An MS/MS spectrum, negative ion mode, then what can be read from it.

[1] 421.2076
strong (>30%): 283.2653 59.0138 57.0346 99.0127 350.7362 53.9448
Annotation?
Ion formula probably C19H33O10-. This scan alone may not settle the call. Much of the strong signal is not assigned to this ion. The spectrum may be mixed. Retention 330 s. Energy setting: 30.

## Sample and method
Organism or sample type: Caenorhabditis elegans
Acquired on: Thermo Orbitrap ID-X Tribrid
Time: day 1 adult
Material: whole worms (day 1 adults)
Method: negative mode lipidomics, C18
Medium: NGM plates with OP50, 51 mM NaCl
Genotype: wild type
Run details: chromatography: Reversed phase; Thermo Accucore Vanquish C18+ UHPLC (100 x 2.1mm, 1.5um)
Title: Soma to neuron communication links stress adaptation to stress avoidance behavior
